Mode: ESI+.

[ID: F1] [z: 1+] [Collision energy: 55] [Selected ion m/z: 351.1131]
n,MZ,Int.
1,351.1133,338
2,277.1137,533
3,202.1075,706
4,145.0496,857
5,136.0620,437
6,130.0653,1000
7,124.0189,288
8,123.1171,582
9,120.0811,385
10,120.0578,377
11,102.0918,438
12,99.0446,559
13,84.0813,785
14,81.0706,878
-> Neutral losses: C2H2O3 to 277.1137. Small ions: 136.0620 C5H6N5+, 130.0653 C9H8N+, 123.1171 C9H15+, 120.0811 C8H10N+, 102.0918 C5H12NO+, 99.0446 C5H7O2+, 84.0813 C5H10N+, 81.0706 C6H9+. No confident formula. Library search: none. It comes off at 4.4 min.

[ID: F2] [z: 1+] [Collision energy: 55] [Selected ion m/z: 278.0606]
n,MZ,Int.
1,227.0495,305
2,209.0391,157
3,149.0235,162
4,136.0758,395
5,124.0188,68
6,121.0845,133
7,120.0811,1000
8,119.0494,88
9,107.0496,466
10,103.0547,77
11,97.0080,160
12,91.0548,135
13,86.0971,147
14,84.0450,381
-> Small ions: 120.0811 C8H10N+, 119.0494 C8H7O+, 107.0496 C7H7O+, 103.0547 C8H7+, 91.0548 C7H7+, 84.0450 C4H6NO+. No confident formula. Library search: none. It comes off at 4.4 min.

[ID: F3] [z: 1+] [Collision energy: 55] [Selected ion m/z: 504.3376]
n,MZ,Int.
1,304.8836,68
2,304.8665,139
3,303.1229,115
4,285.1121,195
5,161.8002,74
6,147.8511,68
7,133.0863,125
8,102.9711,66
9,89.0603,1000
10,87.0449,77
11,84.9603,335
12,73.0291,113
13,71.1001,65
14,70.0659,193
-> Tentative composition C22H50NO11+. The call may need more than this one scan. Estimated probability 0.72. It comes off at 4.4 min.
Peaks: 133.0863 C6H13O3+; 89.0603 C4H9O2+; 87.0449 C4H7O2+; 73.0291 C3H5O2+

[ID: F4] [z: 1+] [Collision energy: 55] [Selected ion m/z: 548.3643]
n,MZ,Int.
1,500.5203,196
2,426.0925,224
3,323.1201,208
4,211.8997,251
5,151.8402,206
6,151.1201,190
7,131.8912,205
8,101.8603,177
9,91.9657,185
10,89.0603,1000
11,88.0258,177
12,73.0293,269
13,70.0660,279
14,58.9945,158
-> The ion is C24H54NO12+. A better scan would help confirm this. Much of the strong signal is not assigned to this ion. It comes off at 4.4 min.

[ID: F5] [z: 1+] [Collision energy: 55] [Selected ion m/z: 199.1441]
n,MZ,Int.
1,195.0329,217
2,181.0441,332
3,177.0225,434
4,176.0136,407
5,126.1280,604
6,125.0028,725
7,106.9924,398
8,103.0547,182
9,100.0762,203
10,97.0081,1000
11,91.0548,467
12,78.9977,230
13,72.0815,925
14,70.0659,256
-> Tentative composition C10H19N2O2+. The call may need more than this one scan. Much of the strong signal is not assigned to this ion. The spectrum may be mixed. It comes off at 4.4 min.

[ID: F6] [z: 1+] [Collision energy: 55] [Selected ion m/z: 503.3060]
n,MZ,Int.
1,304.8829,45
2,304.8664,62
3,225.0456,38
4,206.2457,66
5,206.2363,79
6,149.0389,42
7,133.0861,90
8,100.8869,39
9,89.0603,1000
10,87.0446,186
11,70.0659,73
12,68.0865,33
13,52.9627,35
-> [M+H]+ of C22H46O12, probably undecaethylene glycol, OCCOCCOCCOCCOCCOCCOCCOCCOCCOCCOCCO. A better scan would help confirm this. Estimated probability 0.72. It comes off at 4.4 min.
Chance of each structure for C22H46O12 [M+H]+: undecaethylene glycol, OCCOCCOCCOCCOCCOCCOCCOCCOCCOCCOCCO, p=72%; none of these, p=28%
Peaks: 133.0861 C6H13O3+ from *CCOCCOCCO; 89.0603 C4H9O2+ from *CCOCCO; 87.0446 C4H7O2+

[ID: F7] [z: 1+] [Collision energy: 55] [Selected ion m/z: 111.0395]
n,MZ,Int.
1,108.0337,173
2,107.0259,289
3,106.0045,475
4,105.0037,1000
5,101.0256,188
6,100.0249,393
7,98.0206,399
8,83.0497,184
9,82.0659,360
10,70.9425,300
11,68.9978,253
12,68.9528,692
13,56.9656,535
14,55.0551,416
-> No confident formula. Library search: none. It comes off at 4.4 min.

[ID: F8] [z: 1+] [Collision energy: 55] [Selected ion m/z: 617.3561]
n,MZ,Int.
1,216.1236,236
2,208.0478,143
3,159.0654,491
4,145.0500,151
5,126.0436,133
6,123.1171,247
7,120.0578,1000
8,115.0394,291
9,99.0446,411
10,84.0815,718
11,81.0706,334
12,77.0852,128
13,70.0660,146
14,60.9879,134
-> Small ions: 145.0500 C6H9O4+, 123.1171 C9H15+, 115.0394 C5H7O3+, 99.0446 C5H7O2+, 84.0815 C5H10N+, 81.0706 C6H9+. No confident formula. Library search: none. It comes off at 4.5 min.

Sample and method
Organism: Bacteroides fragilis
Instrument: Thermo Q-Exactive HF
Preparation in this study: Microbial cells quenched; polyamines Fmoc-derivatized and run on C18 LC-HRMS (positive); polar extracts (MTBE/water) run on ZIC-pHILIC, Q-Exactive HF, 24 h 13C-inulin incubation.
Run details: treatment: 13C-labelled inulin tracer; time: 24 h; material: microbial cells; strain: ATCC 25285; method: Fmoc-derivatization-LC-HRMS
Data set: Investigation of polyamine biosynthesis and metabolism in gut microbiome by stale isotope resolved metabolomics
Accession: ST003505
